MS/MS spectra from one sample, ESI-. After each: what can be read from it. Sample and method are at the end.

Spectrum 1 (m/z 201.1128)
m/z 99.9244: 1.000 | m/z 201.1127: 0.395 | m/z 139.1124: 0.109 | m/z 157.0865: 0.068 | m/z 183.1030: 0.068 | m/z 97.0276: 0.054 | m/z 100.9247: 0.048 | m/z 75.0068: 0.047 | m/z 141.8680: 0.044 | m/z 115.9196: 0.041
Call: No confident match or formula. The spectrum may be mixed. Eluted at 19 s. Collision energy 25.

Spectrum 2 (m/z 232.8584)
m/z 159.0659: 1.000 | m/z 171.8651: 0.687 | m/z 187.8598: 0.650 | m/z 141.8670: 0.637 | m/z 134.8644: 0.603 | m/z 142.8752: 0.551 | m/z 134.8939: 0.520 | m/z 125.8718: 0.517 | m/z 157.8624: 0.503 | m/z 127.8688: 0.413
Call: Likely inorganic or metal-containing ion. Confidence 0.65. The spectrum may be mixed. Eluted at 20 s. Collision energy 25.

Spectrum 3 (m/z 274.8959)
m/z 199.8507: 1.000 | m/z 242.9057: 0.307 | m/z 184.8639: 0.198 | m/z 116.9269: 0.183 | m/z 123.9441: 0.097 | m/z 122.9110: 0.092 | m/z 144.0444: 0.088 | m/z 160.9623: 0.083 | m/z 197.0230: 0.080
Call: Likely inorganic or metal-containing ion. Confidence 0.80. Eluted at 31 s. Collision energy 25.

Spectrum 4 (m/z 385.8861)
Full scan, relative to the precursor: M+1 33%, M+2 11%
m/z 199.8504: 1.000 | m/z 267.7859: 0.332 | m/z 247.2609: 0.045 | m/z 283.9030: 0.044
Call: Likely inorganic or metal-containing ion. Confidence 0.65. Eluted at 37 s. Collision energy 25.

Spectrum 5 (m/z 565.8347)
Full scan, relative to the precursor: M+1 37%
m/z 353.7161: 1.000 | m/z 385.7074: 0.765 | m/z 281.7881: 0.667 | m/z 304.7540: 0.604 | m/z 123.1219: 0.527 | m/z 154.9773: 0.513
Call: Likely inorganic or metal-containing ion. Confidence 0.65. Eluted at 39 s. Collision energy 25.

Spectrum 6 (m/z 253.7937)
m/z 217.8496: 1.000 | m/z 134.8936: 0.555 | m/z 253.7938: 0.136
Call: Likely inorganic or metal-containing ion. Confidence 0.65. Eluted at 44 s. Collision energy 25.

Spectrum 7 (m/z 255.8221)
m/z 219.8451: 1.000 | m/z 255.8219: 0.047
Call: Likely inorganic or metal-containing ion. This scan alone may not settle the call. Confidence 0.78. The spectrum may be mixed. Eluted at 46 s. Collision energy 25.

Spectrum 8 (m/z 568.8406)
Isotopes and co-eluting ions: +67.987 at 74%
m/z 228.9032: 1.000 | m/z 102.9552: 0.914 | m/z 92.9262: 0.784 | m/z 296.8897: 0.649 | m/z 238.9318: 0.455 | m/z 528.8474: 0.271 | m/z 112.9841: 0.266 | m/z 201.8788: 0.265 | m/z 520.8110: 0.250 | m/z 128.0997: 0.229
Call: Likely inorganic or metal-containing ion. Confidence 0.80. Eluted at 49 s. Collision energy 25.

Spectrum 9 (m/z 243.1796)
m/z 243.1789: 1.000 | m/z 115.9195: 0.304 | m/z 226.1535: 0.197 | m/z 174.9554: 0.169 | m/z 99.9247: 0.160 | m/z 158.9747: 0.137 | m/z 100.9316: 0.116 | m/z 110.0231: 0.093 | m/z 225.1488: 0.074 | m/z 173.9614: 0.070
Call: The ion is C13H24NO3-. What was isolated is the M+1 isotope of that ion. The spectrum may be mixed. Eluted at 56 s. Collision energy 25.

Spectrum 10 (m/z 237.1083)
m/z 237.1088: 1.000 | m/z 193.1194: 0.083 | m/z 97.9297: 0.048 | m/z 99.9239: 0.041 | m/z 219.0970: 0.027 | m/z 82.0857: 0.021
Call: Losses from the precursor: H2O to 219.0970, CO2 to 193.1194. Eluted at 61 s. Collision energy 25.

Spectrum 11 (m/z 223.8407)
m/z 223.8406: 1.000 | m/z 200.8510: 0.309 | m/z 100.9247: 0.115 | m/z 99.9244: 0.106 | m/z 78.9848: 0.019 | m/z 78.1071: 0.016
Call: Likely inorganic or metal-containing ion. Confidence 0.65. Eluted at 64 s. Collision energy 25.

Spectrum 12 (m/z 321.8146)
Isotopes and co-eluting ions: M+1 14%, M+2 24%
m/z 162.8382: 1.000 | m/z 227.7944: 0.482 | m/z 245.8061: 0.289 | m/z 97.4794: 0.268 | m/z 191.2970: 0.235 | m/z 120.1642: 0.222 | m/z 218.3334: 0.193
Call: Likely inorganic or metal-containing ion. Confidence 0.80. Eluted at 92 s. Collision energy 25.

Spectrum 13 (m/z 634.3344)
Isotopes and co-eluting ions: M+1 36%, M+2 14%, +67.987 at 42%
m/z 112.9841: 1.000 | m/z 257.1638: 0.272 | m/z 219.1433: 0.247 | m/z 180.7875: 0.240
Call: Best ion formula, uncertain: C28H54NNaO11P-. This ion alone may not settle the call. Much of the strong signal is not assigned to this ion. Eluted at 105 s. Collision energy 25.

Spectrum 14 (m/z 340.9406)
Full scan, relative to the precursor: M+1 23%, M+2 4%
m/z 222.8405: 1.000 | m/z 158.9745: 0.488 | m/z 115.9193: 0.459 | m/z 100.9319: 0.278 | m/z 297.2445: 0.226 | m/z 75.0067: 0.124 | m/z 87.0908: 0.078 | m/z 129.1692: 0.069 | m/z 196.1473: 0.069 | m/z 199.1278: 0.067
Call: Likely inorganic or metal-containing ion. Confidence 0.80. Eluted at 147 s. Collision energy 25.

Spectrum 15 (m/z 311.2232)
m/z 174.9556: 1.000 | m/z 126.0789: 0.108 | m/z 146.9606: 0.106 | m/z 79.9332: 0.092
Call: Best ion formula, uncertain: C18H31O4-. Much of the strong signal is not assigned to this ion. The spectrum may be mixed. Eluted at 150 s. Collision energy 25.

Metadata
Organism: Homo sapiens
MS platform: Thermo Q Exactive Orbitrap
Preparation in this study: Cell pellets extracted with methanol-chloroform, organic phase dried and reconstituted in 50% isopropanol/acetonitrile; reversed-phase C18 UPLC (CSH), Q Exactive Orbitrap, DDA, positive and negative modes.
Strain: RCC4
Medium: DMEM with 10% fetal bovine serum
Extract: methanol-chloroform lipid extraction
Genotype: STBD1 knockdown (shSTBD1)
Material: renal cancer cells
Method: negative ion mode
Study: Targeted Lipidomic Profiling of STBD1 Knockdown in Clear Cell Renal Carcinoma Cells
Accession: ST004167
